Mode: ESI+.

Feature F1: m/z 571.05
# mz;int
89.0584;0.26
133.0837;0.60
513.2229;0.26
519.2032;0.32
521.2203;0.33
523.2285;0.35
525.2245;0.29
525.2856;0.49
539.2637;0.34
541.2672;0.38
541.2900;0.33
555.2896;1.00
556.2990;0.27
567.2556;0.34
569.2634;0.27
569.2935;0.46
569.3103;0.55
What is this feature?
Reads as inorganic or metal-containing ion. This scan alone may not settle the call. Estimated probability 0.78. RT = 6.8 min

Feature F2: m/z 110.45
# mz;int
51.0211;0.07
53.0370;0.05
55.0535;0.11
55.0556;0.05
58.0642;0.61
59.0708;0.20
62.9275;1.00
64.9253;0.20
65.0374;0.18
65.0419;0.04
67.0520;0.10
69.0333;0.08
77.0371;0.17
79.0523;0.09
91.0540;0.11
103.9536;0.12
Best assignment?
No formula scored well. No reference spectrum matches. RT = 6.8 min

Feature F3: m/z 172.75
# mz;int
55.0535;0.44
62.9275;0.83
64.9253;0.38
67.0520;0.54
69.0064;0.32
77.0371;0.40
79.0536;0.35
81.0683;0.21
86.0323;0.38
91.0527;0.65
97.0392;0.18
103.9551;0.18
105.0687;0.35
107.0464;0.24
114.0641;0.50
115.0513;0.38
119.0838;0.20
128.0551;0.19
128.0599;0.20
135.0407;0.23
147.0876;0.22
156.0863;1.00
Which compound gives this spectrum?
No formula scored well. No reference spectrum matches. RT = 6.8 min

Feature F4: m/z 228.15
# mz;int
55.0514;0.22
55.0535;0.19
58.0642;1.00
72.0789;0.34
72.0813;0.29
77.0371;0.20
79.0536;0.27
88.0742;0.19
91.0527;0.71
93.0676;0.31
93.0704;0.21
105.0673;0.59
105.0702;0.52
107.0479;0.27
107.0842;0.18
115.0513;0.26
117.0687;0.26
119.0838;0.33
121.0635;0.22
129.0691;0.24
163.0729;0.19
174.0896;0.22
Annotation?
Low-mass fragments fit 105.0702 C8H9+, 93.0704 C7H9+, 72.0813 C4H10N+. No formula scored well. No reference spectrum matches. RT = 6.8 min

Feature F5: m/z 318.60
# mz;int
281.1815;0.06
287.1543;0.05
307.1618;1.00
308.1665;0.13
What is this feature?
Reads as inorganic or metal-containing ion. This scan alone may not settle the call. Estimated probability 0.78. RT = 6.8 min

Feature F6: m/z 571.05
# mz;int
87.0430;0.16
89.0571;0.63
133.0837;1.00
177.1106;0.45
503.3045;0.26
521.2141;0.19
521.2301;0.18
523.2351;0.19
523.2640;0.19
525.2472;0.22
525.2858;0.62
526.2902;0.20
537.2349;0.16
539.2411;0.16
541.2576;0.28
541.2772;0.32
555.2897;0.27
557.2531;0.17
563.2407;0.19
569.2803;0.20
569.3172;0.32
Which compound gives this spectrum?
Reads as inorganic or metal-containing ion. This scan alone may not settle the call. Estimated probability 0.78. RT = 6.8 min

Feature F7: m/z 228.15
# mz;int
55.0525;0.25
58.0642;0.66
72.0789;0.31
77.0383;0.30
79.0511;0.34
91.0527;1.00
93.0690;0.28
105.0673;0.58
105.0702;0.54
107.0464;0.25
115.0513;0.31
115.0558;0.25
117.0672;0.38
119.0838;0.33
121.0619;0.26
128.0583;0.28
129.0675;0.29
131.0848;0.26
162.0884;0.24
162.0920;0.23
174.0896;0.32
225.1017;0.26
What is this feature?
Low-mass fragments fit 105.0702 C8H9+, 77.0383 C6H5+. No formula scored well. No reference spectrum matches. RT = 6.8 min

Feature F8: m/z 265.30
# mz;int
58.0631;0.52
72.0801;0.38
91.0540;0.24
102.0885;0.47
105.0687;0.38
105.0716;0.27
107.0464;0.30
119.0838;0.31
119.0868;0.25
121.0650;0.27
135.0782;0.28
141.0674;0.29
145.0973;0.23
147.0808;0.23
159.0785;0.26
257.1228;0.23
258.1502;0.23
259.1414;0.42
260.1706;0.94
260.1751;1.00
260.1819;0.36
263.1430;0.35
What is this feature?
No formula scored well. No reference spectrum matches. RT = 6.8 min

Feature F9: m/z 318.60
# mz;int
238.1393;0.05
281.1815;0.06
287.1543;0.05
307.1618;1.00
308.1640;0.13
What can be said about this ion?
Reads as inorganic or metal-containing ion. This scan alone may not settle the call. Estimated probability 0.78. RT = 6.8 min

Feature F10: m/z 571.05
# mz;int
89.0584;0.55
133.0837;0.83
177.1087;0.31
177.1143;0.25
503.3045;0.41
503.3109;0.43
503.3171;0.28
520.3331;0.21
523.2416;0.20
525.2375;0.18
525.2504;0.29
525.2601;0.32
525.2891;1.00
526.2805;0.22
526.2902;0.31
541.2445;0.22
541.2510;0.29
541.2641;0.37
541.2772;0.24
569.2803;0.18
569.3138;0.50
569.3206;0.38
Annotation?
Reads as inorganic or metal-containing ion. This scan alone may not settle the call. Estimated probability 0.78. RT = 6.8 min

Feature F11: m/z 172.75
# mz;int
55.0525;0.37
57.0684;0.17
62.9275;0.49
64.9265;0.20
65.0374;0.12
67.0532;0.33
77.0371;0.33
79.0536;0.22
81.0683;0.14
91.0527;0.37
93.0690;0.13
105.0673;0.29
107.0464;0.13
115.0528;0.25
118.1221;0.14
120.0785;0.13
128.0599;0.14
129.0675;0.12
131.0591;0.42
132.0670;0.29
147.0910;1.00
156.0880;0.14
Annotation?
No formula scored well. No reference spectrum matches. RT = 6.9 min

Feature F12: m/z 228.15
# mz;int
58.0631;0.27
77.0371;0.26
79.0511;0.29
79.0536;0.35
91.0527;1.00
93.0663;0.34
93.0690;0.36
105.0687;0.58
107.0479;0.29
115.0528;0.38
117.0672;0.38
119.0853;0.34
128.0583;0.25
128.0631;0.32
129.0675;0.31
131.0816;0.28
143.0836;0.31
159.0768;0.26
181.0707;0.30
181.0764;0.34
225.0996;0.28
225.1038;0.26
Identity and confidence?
Low-mass fragments fit 119.0853 C9H11+. No formula scored well. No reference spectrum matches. RT = 6.9 min

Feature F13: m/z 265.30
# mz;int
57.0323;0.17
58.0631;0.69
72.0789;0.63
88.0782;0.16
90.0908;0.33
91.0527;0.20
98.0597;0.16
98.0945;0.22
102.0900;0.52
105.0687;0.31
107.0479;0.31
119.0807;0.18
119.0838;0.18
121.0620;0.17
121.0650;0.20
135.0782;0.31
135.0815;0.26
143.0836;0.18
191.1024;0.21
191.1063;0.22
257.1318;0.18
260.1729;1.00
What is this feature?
No formula scored well. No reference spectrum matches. RT = 6.9 min

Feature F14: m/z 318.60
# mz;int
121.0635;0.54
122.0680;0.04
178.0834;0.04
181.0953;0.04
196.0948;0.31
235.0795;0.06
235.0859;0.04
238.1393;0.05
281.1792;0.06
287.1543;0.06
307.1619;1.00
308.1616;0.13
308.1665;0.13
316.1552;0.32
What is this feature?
Reads as inorganic or metal-containing ion. This scan alone may not settle the call. Estimated probability 0.78. RT = 6.9 min

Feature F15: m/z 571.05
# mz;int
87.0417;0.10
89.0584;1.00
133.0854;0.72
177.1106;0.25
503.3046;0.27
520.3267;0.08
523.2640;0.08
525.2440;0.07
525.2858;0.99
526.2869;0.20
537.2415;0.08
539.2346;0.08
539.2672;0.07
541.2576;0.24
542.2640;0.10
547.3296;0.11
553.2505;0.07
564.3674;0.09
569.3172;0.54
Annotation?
Reads as inorganic or metal-containing ion. This scan alone may not settle the call. Estimated probability 0.78. RT = 6.9 min

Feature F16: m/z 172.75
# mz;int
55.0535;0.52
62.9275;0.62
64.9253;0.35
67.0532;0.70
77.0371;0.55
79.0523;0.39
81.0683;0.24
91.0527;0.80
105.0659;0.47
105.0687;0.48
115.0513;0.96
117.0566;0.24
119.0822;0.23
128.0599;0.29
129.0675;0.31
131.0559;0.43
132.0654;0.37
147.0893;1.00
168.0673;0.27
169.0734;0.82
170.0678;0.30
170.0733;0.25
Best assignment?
No formula scored well. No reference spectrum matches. RT = 6.9 min

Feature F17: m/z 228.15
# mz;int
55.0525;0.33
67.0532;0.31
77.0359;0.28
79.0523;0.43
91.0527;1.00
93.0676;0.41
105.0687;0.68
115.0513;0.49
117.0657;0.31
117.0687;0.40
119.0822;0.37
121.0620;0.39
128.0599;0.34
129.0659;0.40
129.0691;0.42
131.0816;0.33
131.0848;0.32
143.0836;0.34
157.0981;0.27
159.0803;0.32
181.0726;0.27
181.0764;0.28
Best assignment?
Low-mass fragments fit 159.0803 C11H11O+. No formula scored well. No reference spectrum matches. RT = 6.9 min

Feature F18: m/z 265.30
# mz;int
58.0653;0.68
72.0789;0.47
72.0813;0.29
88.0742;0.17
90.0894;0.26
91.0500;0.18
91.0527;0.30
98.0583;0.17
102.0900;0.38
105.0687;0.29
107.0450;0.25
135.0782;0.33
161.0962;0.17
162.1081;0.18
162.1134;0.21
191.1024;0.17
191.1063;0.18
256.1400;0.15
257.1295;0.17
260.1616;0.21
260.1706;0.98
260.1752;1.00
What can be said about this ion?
Low-mass fragments fit 58.0653 C3H8N+. No formula scored well. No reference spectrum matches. RT = 6.9 min

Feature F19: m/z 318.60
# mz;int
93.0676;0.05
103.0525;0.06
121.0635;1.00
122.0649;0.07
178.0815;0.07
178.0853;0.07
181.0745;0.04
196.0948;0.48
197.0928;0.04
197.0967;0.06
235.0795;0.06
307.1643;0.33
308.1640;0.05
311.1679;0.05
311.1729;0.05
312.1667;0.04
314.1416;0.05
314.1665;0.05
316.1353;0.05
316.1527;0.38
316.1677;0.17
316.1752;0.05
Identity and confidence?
Reads as inorganic or metal-containing ion. This scan alone may not settle the call. Estimated probability 0.78. RT = 6.9 min

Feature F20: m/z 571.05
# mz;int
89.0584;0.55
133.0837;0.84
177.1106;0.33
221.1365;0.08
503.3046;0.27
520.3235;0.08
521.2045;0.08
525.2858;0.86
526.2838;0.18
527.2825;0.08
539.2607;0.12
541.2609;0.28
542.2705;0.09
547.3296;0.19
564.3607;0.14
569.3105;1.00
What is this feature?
Reads as inorganic or metal-containing ion. This scan alone may not settle the call. Estimated probability 0.78. RT = 6.9 min

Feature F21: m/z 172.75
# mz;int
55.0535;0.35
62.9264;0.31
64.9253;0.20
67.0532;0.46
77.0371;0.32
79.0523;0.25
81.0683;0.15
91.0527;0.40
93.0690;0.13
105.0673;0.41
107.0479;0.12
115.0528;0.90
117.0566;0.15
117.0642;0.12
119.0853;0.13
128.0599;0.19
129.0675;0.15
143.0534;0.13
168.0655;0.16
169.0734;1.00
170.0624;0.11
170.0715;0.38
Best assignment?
No formula scored well. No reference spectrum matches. RT = 6.9 min

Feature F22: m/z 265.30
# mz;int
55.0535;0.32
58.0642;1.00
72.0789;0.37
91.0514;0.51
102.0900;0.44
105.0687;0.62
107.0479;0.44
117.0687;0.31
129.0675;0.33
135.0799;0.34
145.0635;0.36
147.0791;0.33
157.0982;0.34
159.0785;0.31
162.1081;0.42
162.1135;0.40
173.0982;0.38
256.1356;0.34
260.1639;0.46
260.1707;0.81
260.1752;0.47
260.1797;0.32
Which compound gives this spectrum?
No formula scored well. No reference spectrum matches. RT = 6.9 min

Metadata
Source given for the study: Water
Preparation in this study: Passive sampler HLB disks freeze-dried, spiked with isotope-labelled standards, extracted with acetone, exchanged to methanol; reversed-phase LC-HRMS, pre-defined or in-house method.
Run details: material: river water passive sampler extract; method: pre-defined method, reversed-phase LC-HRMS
Keywords: Network
